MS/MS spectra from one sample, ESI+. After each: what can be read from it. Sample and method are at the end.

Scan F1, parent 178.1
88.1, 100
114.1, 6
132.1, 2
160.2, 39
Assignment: Ion formula probably C6H12NO3S+. This scan alone may not settle the call. Elutes at 442 s. CE 35.

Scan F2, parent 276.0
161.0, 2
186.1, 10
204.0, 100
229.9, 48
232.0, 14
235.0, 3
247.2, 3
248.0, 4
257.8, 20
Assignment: Likely inorganic or metal-containing ion. Elutes at 443 s. CE 35.

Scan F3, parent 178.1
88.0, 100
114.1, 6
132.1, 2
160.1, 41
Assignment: Ion formula probably C6H12NO3S+. This scan alone may not settle the call. Elutes at 444 s. CE 35.

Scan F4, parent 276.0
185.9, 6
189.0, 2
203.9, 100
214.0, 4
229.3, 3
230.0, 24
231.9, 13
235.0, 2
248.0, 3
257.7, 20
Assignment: Likely inorganic or metal-containing ion. Elutes at 446 s. CE 35.

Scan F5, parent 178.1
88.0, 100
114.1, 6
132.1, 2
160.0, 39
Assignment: Ion formula probably C6H12NO3S+. This scan alone may not settle the call. Elutes at 446 s. CE 35.

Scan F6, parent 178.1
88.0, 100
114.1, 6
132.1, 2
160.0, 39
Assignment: Ion formula probably C6H12NO3S+. This scan alone may not settle the call. Elutes at 449 s. CE 35.

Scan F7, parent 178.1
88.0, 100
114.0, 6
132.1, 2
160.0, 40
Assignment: Tentatively 2-amino-3-prop-2-enylsulfinylpropanoic acid, C=CC[S+]([O-])CC(N)C(=O)O (C6H11NO3S, [M+H]+). Class: Carboxylic acids and derivatives. This scan alone may not settle the call. Elutes at 451 s. CE 35.
Candidates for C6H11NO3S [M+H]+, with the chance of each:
- 2-amino-3-prop-2-enylsulfinylpropanoic acid, C=CC[S+]([O-])CC(N)C(=O)O: 0.51
- S-(1-Propenyl)-cysteine sulfoxide, CC=C[S+]([O-])CC(N)C(=O)O: 0.08
- not listed: 0.41

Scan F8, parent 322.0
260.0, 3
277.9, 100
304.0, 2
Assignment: Likely inorganic or metal-containing ion. Elutes at 451 s. CE 35.

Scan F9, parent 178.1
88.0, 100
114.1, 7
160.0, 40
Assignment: Ion formula probably C6H12NO3S+. Elutes at 455 s. CE 35.
Candidates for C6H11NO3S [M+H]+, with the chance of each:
- 2-amino-3-prop-2-enylsulfinylpropanoic acid, C=CC[S+]([O-])CC(N)C(=O)O: 0.32
- S-(1-Propenyl)-cysteine sulfoxide, CC=C[S+]([O-])CC(N)C(=O)O: 0.09
- not listed: 0.59

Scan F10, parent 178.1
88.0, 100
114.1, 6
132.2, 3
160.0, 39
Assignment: Ion formula probably C6H12NO3S+. This scan alone may not settle the call. Elutes at 457 s. CE 35.

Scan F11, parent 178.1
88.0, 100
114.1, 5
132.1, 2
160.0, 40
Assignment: Ion formula probably C6H12NO3S+. This scan alone may not settle the call. The spectrum may be mixed. Elutes at 458 s. CE 35.

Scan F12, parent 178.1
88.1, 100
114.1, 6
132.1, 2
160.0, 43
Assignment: Ion formula probably C6H12NO3S+. This scan alone may not settle the call. Elutes at 460 s. CE 35.

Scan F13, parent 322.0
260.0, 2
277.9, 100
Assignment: Likely inorganic or metal-containing ion. Elutes at 465 s. CE 35.

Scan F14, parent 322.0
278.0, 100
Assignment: Likely inorganic or metal-containing ion. Elutes at 467 s. CE 35.

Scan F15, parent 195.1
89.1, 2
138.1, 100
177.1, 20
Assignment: Ion formula probably C8H11N4O2+. This scan alone may not settle the call. Elutes at 474 s. CE 35.

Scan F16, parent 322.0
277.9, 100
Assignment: Likely inorganic or metal-containing ion. Elutes at 480 s. CE 35.

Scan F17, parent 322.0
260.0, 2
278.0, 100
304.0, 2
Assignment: Likely inorganic or metal-containing ion. Elutes at 483 s. CE 35.

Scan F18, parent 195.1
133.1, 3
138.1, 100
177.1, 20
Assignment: Ion formula probably C8H11N4O2+. Elutes at 483 s. CE 35.

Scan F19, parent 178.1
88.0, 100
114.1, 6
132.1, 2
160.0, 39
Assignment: Ion formula probably C6H12NO3S+. Class: Carboxylic acids and derivatives. Elutes at 487 s. CE 35.
Candidates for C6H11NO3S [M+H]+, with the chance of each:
- S-(1-Propenyl)-cysteine sulfoxide, CC=C[S+]([O-])CC(N)C(=O)O: 0.13
- not listed: 0.87

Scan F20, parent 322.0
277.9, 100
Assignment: Likely inorganic or metal-containing ion. Elutes at 487 s. CE 35.

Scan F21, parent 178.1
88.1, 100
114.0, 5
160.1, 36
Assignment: Ion formula probably C6H12NO3S+. This scan alone may not settle the call. Elutes at 492 s. CE 35.

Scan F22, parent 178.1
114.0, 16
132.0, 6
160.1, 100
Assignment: Ion formula probably C6H12NO3S+. This scan alone may not settle the call. Elutes at 494 s. CE 35.

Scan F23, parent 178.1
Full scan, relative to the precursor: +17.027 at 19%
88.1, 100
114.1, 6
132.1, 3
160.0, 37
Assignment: Ion formula C6H12NO3S+; adduct and structure open. This scan alone may not settle the call. Elutes at 495 s. CE 35.

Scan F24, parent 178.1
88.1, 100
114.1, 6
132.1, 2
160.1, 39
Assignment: Ion formula C6H12NO3S+; adduct and structure open. This scan alone may not settle the call. Elutes at 497 s. CE 35.

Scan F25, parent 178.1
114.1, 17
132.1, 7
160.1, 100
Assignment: Ion formula C6H12NO3S+; adduct and structure open. This scan alone may not settle the call. Elutes at 499 s. CE 35.

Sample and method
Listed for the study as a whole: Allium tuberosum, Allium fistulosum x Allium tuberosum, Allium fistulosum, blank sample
Mass spectrometer: LTQ-FT (Thermo Fisher Scientific)
Sample: cultivar: Nissatonegi; tissue: leaf; organism: Allium fistulosum
Project: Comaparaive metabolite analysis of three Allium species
